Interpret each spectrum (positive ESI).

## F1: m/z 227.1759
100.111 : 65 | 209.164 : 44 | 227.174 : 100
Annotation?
Tentatively 1,8-diazacyclotetradecane-2,7-dione, O=C1CCCCC(=O)NCCCCCCN1 (C12H22N2O2, [M+H]+). Confidence 0.65. It comes off at 3.8 min.
Annotated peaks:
- m/z 100.111 C6H14N+
- m/z 209.164 C12H21N2O+ loss of H2O
- m/z 227.174 C12H23N2O2+ precursor
Candidates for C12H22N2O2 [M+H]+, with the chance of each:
- 1,8-diazacyclotetradecane-2,7-dione, O=C1CCCCC(=O)NCCCCCCN1 (65%)
- other (35%)

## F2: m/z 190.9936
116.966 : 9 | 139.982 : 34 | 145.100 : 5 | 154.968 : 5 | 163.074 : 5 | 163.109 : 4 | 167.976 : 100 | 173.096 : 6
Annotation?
Likely inorganic or metal-containing ion. Confidence 0.80. It comes off at 4.0 min.

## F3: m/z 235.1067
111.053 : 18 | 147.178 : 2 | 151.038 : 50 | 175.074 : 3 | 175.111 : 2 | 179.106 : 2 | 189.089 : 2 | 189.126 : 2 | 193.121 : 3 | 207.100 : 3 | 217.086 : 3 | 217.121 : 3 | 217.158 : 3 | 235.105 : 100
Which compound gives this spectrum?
Tentative composition C12H15N2O3+. This scan alone may not settle the call. Confidence 0.70. It comes off at 4.0 min.
Annotated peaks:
- m/z 151.038 C8H7O3+ loss of C4H8N2
- m/z 175.074 C11H11O2+ loss of CH4N2O
- m/z 179.106 C11H15O2+ loss of CN2O
- m/z 235.105 C12H15N2O3+ precursor

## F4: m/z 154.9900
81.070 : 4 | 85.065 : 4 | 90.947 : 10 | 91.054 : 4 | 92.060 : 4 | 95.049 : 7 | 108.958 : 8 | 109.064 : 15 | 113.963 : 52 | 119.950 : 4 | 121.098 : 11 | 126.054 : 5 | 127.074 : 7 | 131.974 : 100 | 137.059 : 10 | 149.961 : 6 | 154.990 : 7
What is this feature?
Reads as iron adduct ion (FeC4H7N2O+). Confidence 0.95. It comes off at 4.2 min.

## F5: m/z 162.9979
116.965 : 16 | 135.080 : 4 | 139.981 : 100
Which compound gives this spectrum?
Likely inorganic or metal-containing ion. Confidence 0.80. It comes off at 4.2 min.

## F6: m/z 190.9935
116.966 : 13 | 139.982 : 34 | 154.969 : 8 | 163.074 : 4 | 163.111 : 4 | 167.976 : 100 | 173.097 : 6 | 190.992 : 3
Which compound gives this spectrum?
Likely inorganic or metal-containing ion. Confidence 0.80. It comes off at 4.3 min.

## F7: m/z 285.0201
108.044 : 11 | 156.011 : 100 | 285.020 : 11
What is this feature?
[M+H]+ of C10H9ClN4O2S, probably Sulfachloropyridazine, Nc1ccc(S(=O)(=O)Nc2ccc(Cl)nn2)cc1. Class: Benzene and substituted derivatives. Confidence 0.89. It comes off at 4.3 min.
Annotated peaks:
- m/z 108.044 C6H6NO+
- m/z 156.011 C6H6NO2S+ from *S(=O)(=O)c1ccc(N)cc1
- m/z 285.020 C10H10ClN4O2S+ precursor
Candidates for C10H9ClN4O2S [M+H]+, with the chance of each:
- Sulfachloropyridazine, Nc1ccc(S(=O)(=O)Nc2ccc(Cl)nn2)cc1 (89%)
- Sulfaclozine, Nc1ccc(S(=O)(=O)Nc2cncc(Cl)n2)cc1 (4%)
- other (7%)

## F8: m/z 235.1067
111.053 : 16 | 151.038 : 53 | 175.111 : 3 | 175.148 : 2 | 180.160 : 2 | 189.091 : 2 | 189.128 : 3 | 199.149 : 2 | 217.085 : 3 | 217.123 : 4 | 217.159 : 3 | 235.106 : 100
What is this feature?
C12H15N2O3+; most likely C12H14N2O3 as [M+H]+. No structure assigned. This scan alone may not settle the call. Confidence 0.81. It comes off at 4.4 min.
Annotated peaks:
- m/z 151.038 C8H7O3+ loss of C4H8N2
- m/z 235.106 C12H15N2O3+ precursor

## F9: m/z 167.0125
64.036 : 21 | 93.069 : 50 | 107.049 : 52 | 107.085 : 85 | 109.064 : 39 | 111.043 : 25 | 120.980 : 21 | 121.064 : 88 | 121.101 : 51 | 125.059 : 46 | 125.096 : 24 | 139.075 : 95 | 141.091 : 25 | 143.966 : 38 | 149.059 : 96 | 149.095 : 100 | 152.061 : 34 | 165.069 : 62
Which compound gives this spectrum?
Likely inorganic or metal-containing ion. This scan alone may not settle the call. Confidence 0.64. It comes off at 4.4 min.

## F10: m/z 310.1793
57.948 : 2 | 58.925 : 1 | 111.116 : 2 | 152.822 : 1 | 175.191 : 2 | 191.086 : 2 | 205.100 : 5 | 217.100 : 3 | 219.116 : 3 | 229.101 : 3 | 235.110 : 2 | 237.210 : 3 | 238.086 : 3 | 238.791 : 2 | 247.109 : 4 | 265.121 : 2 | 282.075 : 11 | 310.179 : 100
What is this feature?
Tentative composition C20H24NO2+. Confidence 0.65. It comes off at 4.5 min.
Annotated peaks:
- m/z 111.116 C8H15+
- m/z 191.086 C15H11+
- m/z 205.100 C16H13+
- m/z 217.100 C17H13+ loss of C3H11NO2
- m/z 219.116 C17H15+ loss of C3H9NO2
- m/z 229.101 C18H13+ loss of C2H11NO2
- m/z 235.110 C17H15O+ loss of C3H9NO
- m/z 238.086 C15H12NO2+ loss of C5H12
- m/z 247.109 C18H15O+ loss of C2H9NO
- m/z 265.121 C18H17O2+ loss of C2H7N
- m/z 310.179 C20H24NO2+ precursor

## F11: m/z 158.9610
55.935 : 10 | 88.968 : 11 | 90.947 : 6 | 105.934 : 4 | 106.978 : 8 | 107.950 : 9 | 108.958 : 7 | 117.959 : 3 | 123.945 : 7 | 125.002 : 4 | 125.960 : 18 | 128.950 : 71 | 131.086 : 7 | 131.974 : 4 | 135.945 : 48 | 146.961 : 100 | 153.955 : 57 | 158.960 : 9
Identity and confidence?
Likely inorganic or metal-containing ion. Confidence 0.80. It comes off at 4.6 min.

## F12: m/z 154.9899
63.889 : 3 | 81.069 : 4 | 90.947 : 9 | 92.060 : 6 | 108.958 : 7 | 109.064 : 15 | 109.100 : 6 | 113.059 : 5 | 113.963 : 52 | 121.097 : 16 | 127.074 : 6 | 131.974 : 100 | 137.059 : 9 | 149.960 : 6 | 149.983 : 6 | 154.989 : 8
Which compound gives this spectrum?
Reads as iron adduct ion (FeC4H7N2O+). Confidence 0.95. It comes off at 4.6 min.

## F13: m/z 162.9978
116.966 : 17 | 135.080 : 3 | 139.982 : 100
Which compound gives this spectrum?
Likely inorganic or metal-containing ion. Confidence 0.80. It comes off at 4.6 min.

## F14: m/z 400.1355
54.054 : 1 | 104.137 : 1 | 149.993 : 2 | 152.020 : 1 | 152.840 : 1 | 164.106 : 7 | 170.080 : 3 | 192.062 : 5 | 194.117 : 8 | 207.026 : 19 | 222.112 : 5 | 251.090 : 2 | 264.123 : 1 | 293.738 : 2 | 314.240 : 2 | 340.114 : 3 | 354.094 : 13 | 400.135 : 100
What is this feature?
Precursor loses C2H6O to 354.094, C2H4O2 to 340.114. Ranked ion formulas (unconfirmed): C19H23NNaO7+ (70% of fragment height). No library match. It comes off at 4.7 min.

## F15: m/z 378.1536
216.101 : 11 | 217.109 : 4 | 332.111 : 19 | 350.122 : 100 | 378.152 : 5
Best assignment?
Tentative composition C19H24NO7+. Confidence 0.51. It comes off at 4.7 min.
Annotated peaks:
- m/z 216.101 C13H14NO2+
- m/z 332.111 C17H18NO6+ loss of C2H6O
- m/z 350.122 C17H20NO7+ loss of C2H4
- m/z 378.152 C19H24NO7+ precursor

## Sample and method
MS platform: LTQ Orbitrap Elite
Run type: pooled QC
Data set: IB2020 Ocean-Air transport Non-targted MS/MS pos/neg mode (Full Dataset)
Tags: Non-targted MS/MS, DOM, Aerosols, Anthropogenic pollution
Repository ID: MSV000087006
